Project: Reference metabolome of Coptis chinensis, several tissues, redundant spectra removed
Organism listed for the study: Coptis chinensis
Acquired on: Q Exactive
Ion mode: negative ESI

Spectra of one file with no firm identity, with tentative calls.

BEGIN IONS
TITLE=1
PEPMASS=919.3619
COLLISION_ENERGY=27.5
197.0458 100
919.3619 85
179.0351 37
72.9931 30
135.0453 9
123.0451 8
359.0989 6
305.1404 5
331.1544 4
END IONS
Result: Low-mass fragments fit 123.0451 C7H7O2-, 72.9931 C2HO3-.

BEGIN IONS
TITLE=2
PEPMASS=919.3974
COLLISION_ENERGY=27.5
327.2180 100 C18H31O5-
283.0613 53 C16H11O5-
283.1915 23 C16H27O4-
171.1027 18 C9H15O3-
273.1864 15 C18H25O2-
265.1809 11 C16H25O3-
268.0378 8
309.2068 7 C18H29O4-
291.1961 7 C18H27O3-
137.0971 4 C9H13O-
119.0864 4 C9H11-
END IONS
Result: Tentative composition C46H63O19-.

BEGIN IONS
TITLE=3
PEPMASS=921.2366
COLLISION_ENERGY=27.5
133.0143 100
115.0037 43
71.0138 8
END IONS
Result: Low-mass fragments fit 115.0037 C4H3O4-, 71.0138 C3H3O2-.

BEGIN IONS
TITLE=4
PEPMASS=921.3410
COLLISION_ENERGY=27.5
621.2198 100 C30H37O14-
205.0506 48 C11H9O4-
190.0277 26 C10H6O4-•
164.0480 19 C9H8O3-•
179.0711 16 C10H11O3-
223.0612 10 C11H11O5-
463.1627 7 C23H27O10-
146.0374 6
END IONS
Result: Tentative composition C44H57O21-.

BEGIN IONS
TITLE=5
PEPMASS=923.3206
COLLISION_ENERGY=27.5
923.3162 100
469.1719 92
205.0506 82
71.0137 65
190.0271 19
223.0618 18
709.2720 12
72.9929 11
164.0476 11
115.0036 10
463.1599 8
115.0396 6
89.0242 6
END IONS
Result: Low-mass fragments fit 115.0396 C5H7O3-, 115.0036 C4H3O4-, 89.0242 C3H5O3-, 72.9929 C2HO3-, 71.0137 C3H3O2-.

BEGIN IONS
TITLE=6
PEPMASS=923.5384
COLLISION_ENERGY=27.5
613.3239 100 C31H49O12-
319.2282 49 C20H31O3-
101.0244 14 C4H5O3-
71.0138 12 C3H3O2-
113.0245 11 C5H5O3-
161.0456 8 C6H9O5-
99.0088 7 C4H3O3-
89.0244 7 C3H5O3-
85.0295 5 C4H5O2-
END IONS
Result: Tentative composition C49H79O16-.

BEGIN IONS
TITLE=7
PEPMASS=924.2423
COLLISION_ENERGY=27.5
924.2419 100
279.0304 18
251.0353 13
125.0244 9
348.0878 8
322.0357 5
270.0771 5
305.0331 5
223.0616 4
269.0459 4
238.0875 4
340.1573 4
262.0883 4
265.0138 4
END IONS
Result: Low-mass fragments fit 125.0244 C6H5O3-.

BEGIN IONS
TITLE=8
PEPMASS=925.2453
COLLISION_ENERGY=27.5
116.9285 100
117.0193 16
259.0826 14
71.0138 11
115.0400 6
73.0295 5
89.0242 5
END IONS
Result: Low-mass fragments fit 115.0400 C5H7O3-, 73.0295 C3H5O2-, 71.0138 C3H3O2-.

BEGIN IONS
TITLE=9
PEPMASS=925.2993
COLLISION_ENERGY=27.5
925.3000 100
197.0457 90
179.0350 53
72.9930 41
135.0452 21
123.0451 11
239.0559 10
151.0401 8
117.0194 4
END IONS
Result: Low-mass fragments fit 123.0451 C7H7O2-, 72.9930 C2HO3-.

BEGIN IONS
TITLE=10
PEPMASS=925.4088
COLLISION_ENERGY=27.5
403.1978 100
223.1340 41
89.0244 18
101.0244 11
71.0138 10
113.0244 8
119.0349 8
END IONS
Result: Low-mass fragments fit 113.0244 C5H5O3-, 101.0244 C4H5O3-, 89.0244 C3H5O3-, 71.0138 C3H3O2-.

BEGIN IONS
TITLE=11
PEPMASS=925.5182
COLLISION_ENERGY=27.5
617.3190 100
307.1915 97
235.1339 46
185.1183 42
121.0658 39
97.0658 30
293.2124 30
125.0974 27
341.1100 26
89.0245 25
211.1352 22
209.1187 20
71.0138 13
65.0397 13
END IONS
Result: Low-mass fragments fit 125.0974 C8H13O-, 121.0658 C8H9O-, 97.0658 C6H9O-, 89.0245 C3H5O3-, 71.0138 C3H3O2-, 65.0397 C5H5-.

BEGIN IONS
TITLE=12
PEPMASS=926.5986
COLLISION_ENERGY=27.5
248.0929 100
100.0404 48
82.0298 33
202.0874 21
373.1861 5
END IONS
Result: Low-mass fragments fit 100.0404 C4H6NO2-, 82.0298 C4H4NO-.

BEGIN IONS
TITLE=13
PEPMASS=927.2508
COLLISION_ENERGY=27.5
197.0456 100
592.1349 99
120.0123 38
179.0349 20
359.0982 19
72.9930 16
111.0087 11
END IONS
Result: Low-mass fragments fit 111.0087 C5H3O3-, 72.9930 C2HO3-.

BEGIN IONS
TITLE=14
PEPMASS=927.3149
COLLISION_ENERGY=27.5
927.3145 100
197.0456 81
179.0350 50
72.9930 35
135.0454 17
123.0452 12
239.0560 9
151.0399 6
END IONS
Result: Low-mass fragments fit 123.0452 C7H7O2-, 72.9930 C2HO3-.

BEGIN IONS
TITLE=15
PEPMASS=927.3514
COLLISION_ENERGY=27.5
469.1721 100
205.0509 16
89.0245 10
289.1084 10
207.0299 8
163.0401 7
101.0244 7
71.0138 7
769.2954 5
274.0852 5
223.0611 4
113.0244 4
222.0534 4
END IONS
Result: Low-mass fragments fit 101.0244 C4H5O3-, 89.0245 C3H5O3-, 71.0138 C3H3O2-.

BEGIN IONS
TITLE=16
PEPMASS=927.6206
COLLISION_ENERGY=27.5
303.2333 100 C20H31O2-
279.2331 5 C18H31O2-
END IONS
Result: Tentative composition C54H87O12-.

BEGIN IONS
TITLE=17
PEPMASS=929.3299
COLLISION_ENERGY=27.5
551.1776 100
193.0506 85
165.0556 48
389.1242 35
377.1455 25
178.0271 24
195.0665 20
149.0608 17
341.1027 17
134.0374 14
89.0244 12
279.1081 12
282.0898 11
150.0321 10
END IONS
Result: Low-mass fragments fit 89.0244 C3H5O3-.

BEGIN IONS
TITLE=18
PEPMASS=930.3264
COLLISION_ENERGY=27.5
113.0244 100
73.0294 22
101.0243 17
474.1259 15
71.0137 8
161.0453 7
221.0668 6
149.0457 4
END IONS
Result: Low-mass fragments fit 113.0244 C5H5O3-, 101.0243 C4H5O3-, 73.0294 C3H5O2-, 71.0137 C3H3O2-.

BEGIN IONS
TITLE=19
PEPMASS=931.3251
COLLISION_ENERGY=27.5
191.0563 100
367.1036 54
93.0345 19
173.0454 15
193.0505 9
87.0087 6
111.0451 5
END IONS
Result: Low-mass fragments fit 93.0345 C6H5O-, 87.0087 C3H3O3-.

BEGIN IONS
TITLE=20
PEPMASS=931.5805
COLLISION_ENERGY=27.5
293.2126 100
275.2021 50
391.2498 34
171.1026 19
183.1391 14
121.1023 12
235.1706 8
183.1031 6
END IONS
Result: Low-mass fragments fit 171.1026 C9H15O3-, 121.1023 C9H13-.

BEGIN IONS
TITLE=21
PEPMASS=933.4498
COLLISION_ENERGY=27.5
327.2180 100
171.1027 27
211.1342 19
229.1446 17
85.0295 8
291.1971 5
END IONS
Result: Low-mass fragments fit 171.1027 C9H15O3-, 85.0295 C4H5O2-.

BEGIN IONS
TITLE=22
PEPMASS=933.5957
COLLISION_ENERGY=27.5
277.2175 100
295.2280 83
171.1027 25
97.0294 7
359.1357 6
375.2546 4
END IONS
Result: Low-mass fragments fit 171.1027 C9H15O3-, 97.0294 C5H5O2-.

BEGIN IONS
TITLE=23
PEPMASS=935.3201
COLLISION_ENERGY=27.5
773.2668 100 C38H45O17-
193.0506 86 C10H9O4-
165.0556 35 C9H9O3-
134.0374 27 C8H6O2-•
175.0400 26 C10H7O3-
577.1933 21 C28H33O13-
178.0270 15 C9H6O4-•
149.0608 14 C9H9O2-
341.1039 12 C19H17O6-
389.1243 11 C20H21O8-
150.0323 11 C8H6O3-•
195.0662 10 C10H11O4-
282.0897 8
551.1788 8 C26H31O13-
END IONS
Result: Tentative composition C44H55O22-.

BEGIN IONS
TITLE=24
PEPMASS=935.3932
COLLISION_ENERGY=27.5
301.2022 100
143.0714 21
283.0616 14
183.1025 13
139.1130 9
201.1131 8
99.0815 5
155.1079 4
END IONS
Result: Low-mass fragments fit 143.0714 C7H11O3-, 139.1130 C9H15O-.

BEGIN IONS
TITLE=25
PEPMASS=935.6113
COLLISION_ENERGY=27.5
297.2438 100 C18H33O3-
279.2331 13 C18H31O2-
155.1078 13 C9H15O2-
277.2174 11 C18H29O2-
END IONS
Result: Tentative composition C52H87O14-.

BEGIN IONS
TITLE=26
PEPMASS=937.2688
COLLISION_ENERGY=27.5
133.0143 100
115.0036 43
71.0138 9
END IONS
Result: Low-mass fragments fit 115.0036 C4H3O4-, 71.0138 C3H3O2-.

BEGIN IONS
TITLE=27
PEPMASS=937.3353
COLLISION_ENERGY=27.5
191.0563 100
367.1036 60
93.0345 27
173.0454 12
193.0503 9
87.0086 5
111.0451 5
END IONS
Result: Low-mass fragments fit 111.0451 C6H7O2-, 93.0345 C6H5O-, 87.0086 C3H3O3-.

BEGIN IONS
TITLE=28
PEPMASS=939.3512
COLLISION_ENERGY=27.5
205.0507 100 C11H9O4-
469.1718 98 C22H29O11-
190.0272 37 C10H6O4-•
223.0613 11 C11H11O5-
164.0479 8
END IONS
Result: Tentative composition C44H59O22-.

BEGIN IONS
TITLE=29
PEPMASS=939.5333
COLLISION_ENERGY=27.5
613.3243 100 C31H49O12-
319.2278 44 C20H31O3-
325.2024 24 C18H29O5-
101.0241 19 C4H5O3-
113.0245 15 C5H5O3-
71.0138 13 C3H3O2-
161.0462 5 C6H9O5-
85.0296 5 C4H5O2-
END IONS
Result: Tentative composition C49H79O17-.
